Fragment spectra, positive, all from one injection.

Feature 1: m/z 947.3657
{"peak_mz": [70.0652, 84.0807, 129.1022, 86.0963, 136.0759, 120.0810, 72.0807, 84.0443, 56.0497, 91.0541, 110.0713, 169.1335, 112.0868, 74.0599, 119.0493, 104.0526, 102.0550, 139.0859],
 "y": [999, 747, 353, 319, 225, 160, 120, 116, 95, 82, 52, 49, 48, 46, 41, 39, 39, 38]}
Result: By mass alone: 136.0759 C8H10NO+, 110.0713 C5H8N3+, 91.0541 C7H7+, 86.0963 C5H12N+, 84.0807 C5H10N+, 84.0443 C4H6NO+, 72.0807 C4H10N+, 70.0652 C4H8N+, 56.0497 C3H6N+. Often a marker: 136.0759 (tyrosine immonium), 86.0963 (leucine or isoleucine immonium), 84.0807 (lysine or pipecolate immonium); isomers are possible. Eluted at 269 s.

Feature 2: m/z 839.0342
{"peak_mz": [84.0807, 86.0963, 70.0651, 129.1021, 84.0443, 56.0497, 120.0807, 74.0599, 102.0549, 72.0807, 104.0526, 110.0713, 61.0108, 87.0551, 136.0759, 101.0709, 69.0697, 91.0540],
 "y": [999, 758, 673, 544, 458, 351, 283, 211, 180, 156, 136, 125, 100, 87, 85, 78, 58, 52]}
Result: By mass alone: 136.0759 C8H10NO+, 110.0713 C5H8N3+, 102.0549 C4H8NO2+, 101.0709 C4H9N2O+, 91.0540 C7H7+, 87.0551 C3H7N2O+, 86.0963 C5H12N+, 84.0807 C5H10N+, 84.0443 C4H6NO+, 74.0599 C3H8NO+, 72.0807 C4H10N+, 70.0651 C4H8N+, 69.0697 C5H9+, 56.0497 C3H6N+. Often a marker: 86.0963 (leucine or isoleucine immonium), 84.0807 (lysine or pipecolate immonium), 84.0443 (glutamate or glutamine fragment); isomers are possible. Eluted at 271 s.

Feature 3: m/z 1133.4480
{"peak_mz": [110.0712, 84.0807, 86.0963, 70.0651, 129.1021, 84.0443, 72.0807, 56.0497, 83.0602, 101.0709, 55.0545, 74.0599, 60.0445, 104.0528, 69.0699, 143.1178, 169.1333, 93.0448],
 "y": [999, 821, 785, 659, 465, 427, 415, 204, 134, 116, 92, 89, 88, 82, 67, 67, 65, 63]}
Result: By mass alone: 169.1333 C9H17N2O+, 143.1178 C7H15N2O+, 110.0712 C5H8N3+, 101.0709 C4H9N2O+, 93.0448 C5H5N2+, 86.0963 C5H12N+, 84.0807 C5H10N+, 84.0443 C4H6NO+, 83.0602 C4H7N2+, 74.0599 C3H8NO+, 72.0807 C4H10N+, 70.0651 C4H8N+, 69.0699 C5H9+, 60.0445 C2H6NO+, 56.0497 C3H6N+, 55.0545 C4H7+. Often a marker: 110.0712 (histidine immonium), 86.0963 (leucine or isoleucine immonium), 84.0807 (lysine or pipecolate immonium); isomers are possible. Eluted at 268 s.

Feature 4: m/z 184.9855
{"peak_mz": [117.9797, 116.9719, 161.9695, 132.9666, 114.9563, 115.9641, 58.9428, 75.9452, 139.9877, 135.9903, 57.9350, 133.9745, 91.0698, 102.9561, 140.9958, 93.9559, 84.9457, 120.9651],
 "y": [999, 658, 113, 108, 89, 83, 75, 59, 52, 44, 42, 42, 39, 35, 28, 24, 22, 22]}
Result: Likely inorganic or metal-containing ion. Estimated probability 0.80. Eluted at 269 s.

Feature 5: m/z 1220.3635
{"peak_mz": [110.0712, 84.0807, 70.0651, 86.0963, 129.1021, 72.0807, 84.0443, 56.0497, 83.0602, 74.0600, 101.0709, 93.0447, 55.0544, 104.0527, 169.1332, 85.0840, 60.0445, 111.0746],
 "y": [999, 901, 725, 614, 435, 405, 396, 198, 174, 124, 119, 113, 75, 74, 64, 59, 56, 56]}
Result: By mass alone: 169.1332 C9H17N2O+, 110.0712 C5H8N3+, 101.0709 C4H9N2O+, 93.0447 C5H5N2+, 86.0963 C5H12N+, 84.0807 C5H10N+, 84.0443 C4H6NO+, 83.0602 C4H7N2+, 74.0600 C3H8NO+, 72.0807 C4H10N+, 70.0651 C4H8N+, 60.0445 C2H6NO+, 56.0497 C3H6N+, 55.0544 C4H7+. Often a marker: 110.0712 (histidine immonium), 86.0963 (leucine or isoleucine immonium), 84.0807 (lysine or pipecolate immonium); isomers are possible. Eluted at 270 s.

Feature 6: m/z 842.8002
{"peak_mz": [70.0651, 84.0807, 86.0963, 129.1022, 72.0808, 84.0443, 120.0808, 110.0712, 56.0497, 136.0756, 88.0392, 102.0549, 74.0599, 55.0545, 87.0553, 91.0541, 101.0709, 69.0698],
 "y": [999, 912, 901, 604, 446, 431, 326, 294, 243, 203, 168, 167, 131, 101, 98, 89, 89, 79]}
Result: By mass alone: 136.0756 C8H10NO+, 110.0712 C5H8N3+, 102.0549 C4H8NO2+, 101.0709 C4H9N2O+, 91.0541 C7H7+, 88.0392 C3H6NO2+, 87.0553 C3H7N2O+, 86.0963 C5H12N+, 84.0807 C5H10N+, 84.0443 C4H6NO+, 74.0599 C3H8NO+, 72.0808 C4H10N+, 70.0651 C4H8N+, 69.0698 C5H9+, 56.0497 C3H6N+, 55.0545 C4H7+. Often a marker: 136.0756 (tyrosine immonium), 110.0712 (histidine immonium), 86.0963 (leucine or isoleucine immonium); isomers are possible. Eluted at 271 s.

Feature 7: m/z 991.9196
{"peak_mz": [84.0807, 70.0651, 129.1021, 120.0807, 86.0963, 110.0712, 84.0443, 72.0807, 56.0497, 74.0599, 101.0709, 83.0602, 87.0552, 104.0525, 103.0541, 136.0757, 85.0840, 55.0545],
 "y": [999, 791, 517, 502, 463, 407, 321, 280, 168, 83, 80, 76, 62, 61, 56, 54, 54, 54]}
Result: By mass alone: 136.0757 C8H10NO+, 110.0712 C5H8N3+, 103.0541 C8H7+, 101.0709 C4H9N2O+, 87.0552 C3H7N2O+, 86.0963 C5H12N+, 84.0807 C5H10N+, 84.0443 C4H6NO+, 83.0602 C4H7N2+, 74.0599 C3H8NO+, 72.0807 C4H10N+, 70.0651 C4H8N+, 56.0497 C3H6N+, 55.0545 C4H7+. Often a marker: 110.0712 (histidine immonium), 86.0963 (leucine or isoleucine immonium), 84.0807 (lysine or pipecolate immonium); isomers are possible. Eluted at 272 s.

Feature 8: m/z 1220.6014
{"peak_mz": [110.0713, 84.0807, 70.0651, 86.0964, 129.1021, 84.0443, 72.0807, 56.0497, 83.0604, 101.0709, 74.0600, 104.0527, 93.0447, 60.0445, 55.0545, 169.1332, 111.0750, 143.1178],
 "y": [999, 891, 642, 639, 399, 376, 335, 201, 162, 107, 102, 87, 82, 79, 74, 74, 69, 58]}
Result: By mass alone: 169.1332 C9H17N2O+, 143.1178 C7H15N2O+, 110.0713 C5H8N3+, 101.0709 C4H9N2O+, 93.0447 C5H5N2+, 86.0964 C5H12N+, 84.0807 C5H10N+, 84.0443 C4H6NO+, 83.0604 C4H7N2+, 74.0600 C3H8NO+, 72.0807 C4H10N+, 70.0651 C4H8N+, 60.0445 C2H6NO+, 56.0497 C3H6N+, 55.0545 C4H7+. Often a marker: 110.0713 (histidine immonium), 86.0964 (leucine or isoleucine immonium), 84.0807 (lysine or pipecolate immonium); isomers are possible. Eluted at 269 s.

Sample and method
Species: Mus musculus
Instrument: Q Exactive
This injection: extract: 70% methanol; material: liver
Project: BAAT knockout mouse metabolome
